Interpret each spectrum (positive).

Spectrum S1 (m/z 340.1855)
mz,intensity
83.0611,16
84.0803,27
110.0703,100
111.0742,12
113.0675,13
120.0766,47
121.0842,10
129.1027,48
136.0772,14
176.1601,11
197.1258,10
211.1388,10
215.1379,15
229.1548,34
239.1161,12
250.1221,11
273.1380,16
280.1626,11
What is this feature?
Low-mass fragments fit 84.0803 C5H10N+. Often a marker: 84.0803 (lysine or pipecolate immonium); isomers are possible. RT = 2.6 min

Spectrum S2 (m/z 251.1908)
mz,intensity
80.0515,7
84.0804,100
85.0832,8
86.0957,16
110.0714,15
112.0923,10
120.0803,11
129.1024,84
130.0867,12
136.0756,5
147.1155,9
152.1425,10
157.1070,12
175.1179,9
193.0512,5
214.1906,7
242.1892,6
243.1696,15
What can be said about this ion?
Low-mass fragments fit 86.0957 C5H12N+. Often a marker: 86.0957 (leucine or isoleucine immonium); isomers are possible. RT = 2.8 min

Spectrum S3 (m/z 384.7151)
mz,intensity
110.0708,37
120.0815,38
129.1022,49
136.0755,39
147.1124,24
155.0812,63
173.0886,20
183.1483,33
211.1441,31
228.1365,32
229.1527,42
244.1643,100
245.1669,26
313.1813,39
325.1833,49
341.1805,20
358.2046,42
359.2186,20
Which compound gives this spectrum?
Low-mass fragments fit 155.0812 C7H11N2O2+, 147.1124 C6H15N2O2+, 136.0755 C8H10NO+, 129.1022 C6H13N2O+, 110.0708 C5H8N3+. Often a marker: 136.0755 (tyrosine immonium), 110.0708 (histidine immonium); isomers are possible. RT = 2.8 min

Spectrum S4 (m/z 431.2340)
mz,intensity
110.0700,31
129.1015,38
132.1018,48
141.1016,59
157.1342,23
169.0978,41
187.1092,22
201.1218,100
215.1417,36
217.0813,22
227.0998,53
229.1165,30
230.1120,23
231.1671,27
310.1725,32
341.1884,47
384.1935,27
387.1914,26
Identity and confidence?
Low-mass fragments fit 141.1016 C7H13N2O+, 132.1018 C6H14NO2+, 129.1015 C6H13N2O+. RT = 2.7 min

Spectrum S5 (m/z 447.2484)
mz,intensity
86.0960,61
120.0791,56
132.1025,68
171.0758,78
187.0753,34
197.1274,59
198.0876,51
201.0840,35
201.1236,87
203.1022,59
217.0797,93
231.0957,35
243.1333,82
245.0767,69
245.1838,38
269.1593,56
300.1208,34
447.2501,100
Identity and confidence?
Low-mass fragments fit 171.0758 C7H11N2O3+, 86.0960 C5H12N+. RT = 2.8 min

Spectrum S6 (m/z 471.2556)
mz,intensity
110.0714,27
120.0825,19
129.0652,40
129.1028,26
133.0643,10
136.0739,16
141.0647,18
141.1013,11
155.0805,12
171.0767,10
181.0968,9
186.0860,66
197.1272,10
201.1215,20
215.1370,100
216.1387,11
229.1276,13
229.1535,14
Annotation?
Tentative composition C20H35N6O7+. A better scan would help confirm this. Confidence 0.74. RT = 2.8 min.
Peak assignments: 229.1535: C11H21N2O3+ | 197.1272: C10H17N2O2+ | 186.0860: C7H12N3O3+ | 181.0968: C9H13N2O2+ | 171.0767: C7H11N2O3+ | 155.0805: C7H11N2O2+ | 141.1013: C7H13N2O+ | 141.0647: C6H9N2O2+ | 136.0739: C6H8N4+• | 133.0643: C9H9O+ | 129.1028: C6H13N2O+ | 129.0652: C5H9N2O2+ | 110.0714: C5H8N3+

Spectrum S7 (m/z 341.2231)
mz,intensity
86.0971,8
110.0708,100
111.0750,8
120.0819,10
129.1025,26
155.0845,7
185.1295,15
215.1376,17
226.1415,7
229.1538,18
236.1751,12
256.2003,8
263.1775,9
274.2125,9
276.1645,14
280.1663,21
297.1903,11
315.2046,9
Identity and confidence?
Low-mass fragments fit 110.0708 C5H8N3+. Often a marker: 110.0708 (histidine immonium); isomers are possible. RT = 0.6 min

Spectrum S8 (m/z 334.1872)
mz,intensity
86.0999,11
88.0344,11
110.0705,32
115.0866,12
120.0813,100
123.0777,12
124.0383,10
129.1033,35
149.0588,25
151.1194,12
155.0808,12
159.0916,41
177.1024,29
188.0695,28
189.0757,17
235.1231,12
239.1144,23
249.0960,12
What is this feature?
Low-mass fragments fit 159.0916 C10H11N2+, 155.0808 C7H11N2O2+, 115.0866 C5H11N2O+, 110.0705 C5H8N3+. Often a marker: 159.0916 (tryptophan immonium), 110.0705 (histidine immonium); isomers are possible. RT = 2.6 min

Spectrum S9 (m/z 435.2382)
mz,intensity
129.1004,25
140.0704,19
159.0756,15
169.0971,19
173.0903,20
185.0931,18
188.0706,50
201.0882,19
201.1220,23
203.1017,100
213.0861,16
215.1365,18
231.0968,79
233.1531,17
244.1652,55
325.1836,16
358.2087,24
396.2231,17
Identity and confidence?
Low-mass fragments fit 169.0971 C8H13N2O2+, 159.0756 C6H11N2O3+, 140.0704 C7H10NO2+. RT = 0.6 min

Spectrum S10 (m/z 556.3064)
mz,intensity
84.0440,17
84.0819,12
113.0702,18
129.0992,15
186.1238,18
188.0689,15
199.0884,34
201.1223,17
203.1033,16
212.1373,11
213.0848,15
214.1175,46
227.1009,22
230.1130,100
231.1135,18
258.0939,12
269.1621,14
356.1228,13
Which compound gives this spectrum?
Low-mass fragments fit 113.0702 C5H9N2O+, 84.0440 C4H6NO+. Often a marker: 84.0440 (glutamate or glutamine fragment); isomers are possible. RT = 2.8 min

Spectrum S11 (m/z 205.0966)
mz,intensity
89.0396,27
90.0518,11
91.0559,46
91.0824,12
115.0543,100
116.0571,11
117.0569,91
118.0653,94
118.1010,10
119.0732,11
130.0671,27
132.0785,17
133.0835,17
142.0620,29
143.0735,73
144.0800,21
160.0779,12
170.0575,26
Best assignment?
[M+H]+ of C11H12N2O2, probably Tryptophan, NC(Cc1c[nH]c2ccccc12)C(=O)O. Class: Indoles and derivatives. A better scan would help confirm this. Confidence 0.79. RT = 1.5 min.
Candidates for C11H12N2O2 [M+H]+, with the chance of each: Tryptophan, NC(Cc1c[nH]c2ccccc12)C(=O)O, p=0.79 | none of these, p=0.21
Peak assignments: 144.0800: C10H10N+ loss of CH3NO2 | 143.0735: C10H9N+• | 119.0732: C8H9N+• | 118.0653: C8H8N+ loss of C3H5NO2 | 117.0569: C8H7N+• | 115.0543: C9H7+ loss of C2H6N2O2

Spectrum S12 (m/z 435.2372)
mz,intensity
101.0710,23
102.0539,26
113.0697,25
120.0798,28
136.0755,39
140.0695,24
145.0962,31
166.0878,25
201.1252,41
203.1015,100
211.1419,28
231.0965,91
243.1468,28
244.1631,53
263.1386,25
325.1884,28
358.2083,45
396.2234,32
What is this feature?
Low-mass fragments fit 136.0755 C8H10NO+, 101.0710 C4H9N2O+. Often a marker: 136.0755 (tyrosine immonium); isomers are possible. RT = 2.8 min

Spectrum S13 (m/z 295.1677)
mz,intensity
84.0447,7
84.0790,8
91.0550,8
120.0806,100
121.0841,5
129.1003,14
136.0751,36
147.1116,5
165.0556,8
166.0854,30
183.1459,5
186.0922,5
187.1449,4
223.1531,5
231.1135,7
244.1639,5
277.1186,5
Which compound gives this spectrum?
Ranked ion formulas (unconfirmed): C12H27N2O4S+, score 0.09. Low-mass fragments fit 120.0806 C8H10N+, 84.0447 C4H6NO+. Often a marker: 120.0806 (phenylalanine immonium); isomers are possible. RT = 0.6 min

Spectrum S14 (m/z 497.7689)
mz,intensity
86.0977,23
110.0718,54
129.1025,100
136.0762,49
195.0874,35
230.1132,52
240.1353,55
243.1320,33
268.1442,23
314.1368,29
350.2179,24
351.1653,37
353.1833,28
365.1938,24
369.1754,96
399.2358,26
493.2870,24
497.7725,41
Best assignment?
Low-mass fragments fit 129.1025 C6H13N2O+. RT = 2.8 min

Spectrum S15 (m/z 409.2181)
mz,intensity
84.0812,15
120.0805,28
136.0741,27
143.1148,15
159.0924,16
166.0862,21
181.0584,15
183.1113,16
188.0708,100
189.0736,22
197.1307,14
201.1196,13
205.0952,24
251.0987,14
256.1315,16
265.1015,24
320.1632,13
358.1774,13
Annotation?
Low-mass fragments fit 166.0862 C9H12NO2+, 120.0805 C8H10N+. Often a marker: 120.0805 (phenylalanine immonium); isomers are possible. RT = 2.7 min

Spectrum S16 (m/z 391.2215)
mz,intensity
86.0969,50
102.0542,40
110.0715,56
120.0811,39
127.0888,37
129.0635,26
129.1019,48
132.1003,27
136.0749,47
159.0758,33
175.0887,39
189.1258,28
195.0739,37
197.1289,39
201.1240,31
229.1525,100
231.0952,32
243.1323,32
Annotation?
Low-mass fragments fit 159.0758 C6H11N2O3+, 129.1019 C6H13N2O+, 110.0715 C5H8N3+, 102.0542 C4H8NO2+. Often a marker: 110.0715 (histidine immonium); isomers are possible. RT = 2.8 min

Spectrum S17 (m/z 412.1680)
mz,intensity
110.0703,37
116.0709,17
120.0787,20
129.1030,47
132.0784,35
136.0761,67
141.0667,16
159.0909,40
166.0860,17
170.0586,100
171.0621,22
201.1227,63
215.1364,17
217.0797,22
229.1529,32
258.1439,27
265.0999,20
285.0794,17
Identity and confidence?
Low-mass fragments fit 166.0860 C9H12NO2+, 159.0909 C10H11N2+. Often a marker: 159.0909 (tryptophan immonium); isomers are possible. RT = 2.8 min

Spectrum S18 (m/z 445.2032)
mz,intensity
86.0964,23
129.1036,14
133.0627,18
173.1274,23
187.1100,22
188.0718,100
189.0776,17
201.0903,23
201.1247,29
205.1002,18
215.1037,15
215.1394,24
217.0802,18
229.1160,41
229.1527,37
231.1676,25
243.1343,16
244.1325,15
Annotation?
Low-mass fragments fit 86.0964 C5H12N+. Often a marker: 86.0964 (leucine or isoleucine immonium); isomers are possible. RT = 2.6 min

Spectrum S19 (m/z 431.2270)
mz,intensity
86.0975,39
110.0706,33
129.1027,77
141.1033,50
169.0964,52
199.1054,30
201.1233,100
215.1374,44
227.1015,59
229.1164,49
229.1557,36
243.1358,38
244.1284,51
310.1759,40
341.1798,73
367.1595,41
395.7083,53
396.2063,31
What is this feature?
Low-mass fragments fit 169.0964 C8H13N2O2+, 110.0706 C5H8N3+. Often a marker: 110.0706 (histidine immonium); isomers are possible. RT = 2.8 min

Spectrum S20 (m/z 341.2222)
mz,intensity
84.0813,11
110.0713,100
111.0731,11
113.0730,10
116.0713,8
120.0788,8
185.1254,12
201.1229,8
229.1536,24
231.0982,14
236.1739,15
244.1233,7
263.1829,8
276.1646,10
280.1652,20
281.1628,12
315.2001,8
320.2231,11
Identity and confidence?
Low-mass fragments fit 110.0713 C5H8N3+. Often a marker: 110.0713 (histidine immonium); isomers are possible. RT = 2.7 min

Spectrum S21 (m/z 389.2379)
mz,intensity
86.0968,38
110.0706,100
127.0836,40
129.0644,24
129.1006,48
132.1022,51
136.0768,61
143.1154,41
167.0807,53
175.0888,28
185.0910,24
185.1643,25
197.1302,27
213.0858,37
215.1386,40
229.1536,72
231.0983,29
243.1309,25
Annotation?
Low-mass fragments fit 167.0807 C8H11N2O2+, 110.0706 C5H8N3+. Often a marker: 110.0706 (histidine immonium); isomers are possible. RT = 2.8 min

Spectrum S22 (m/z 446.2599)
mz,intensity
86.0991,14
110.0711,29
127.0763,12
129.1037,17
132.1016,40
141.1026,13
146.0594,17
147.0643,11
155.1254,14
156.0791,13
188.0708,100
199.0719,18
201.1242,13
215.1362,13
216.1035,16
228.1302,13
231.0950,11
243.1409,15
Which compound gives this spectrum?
Low-mass fragments fit 132.1016 C6H14NO2+, 110.0711 C5H8N3+. Often a marker: 110.0711 (histidine immonium); isomers are possible. RT = 2.6 min

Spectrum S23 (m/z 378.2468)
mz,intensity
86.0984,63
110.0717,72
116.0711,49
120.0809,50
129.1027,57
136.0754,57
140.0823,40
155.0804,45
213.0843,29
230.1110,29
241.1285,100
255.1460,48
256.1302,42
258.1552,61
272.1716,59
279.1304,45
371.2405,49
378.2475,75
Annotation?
Low-mass fragments fit 136.0754 C8H10NO+, 120.0809 C8H10N+. Often a marker: 136.0754 (tyrosine immonium), 120.0809 (phenylalanine immonium); isomers are possible. RT = 2.8 min

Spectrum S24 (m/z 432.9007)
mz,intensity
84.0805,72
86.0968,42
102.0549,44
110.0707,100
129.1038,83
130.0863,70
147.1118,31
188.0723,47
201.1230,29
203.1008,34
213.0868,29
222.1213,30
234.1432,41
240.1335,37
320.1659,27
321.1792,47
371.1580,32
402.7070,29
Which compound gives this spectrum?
Low-mass fragments fit 130.0863 C6H12NO2+, 110.0707 C5H8N3+, 102.0549 C4H8NO2+, 84.0805 C5H10N+. Often a marker: 110.0707 (histidine immonium), 84.0805 (lysine or pipecolate immonium); isomers are possible. RT = 2.6 min

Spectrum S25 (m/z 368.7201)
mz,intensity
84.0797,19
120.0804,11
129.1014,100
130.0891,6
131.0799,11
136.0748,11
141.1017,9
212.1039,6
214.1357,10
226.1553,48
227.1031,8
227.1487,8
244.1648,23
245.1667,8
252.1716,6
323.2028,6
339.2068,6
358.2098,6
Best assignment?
Low-mass fragments fit 141.1017 C7H13N2O+, 120.0804 C8H10N+. RT = 2.6 min

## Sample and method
Organism or sample type: Homo sapiens
Mass spectrometer: maXis
Study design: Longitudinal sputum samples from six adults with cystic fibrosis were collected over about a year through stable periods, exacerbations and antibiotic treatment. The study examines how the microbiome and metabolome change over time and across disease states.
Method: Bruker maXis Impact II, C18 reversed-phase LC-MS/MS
Material: sputum
Extract: ethyl acetate and methanol
Clinical group: cystic fibrosis
Data set: Longitudinal CF Sputum Samples
Accession: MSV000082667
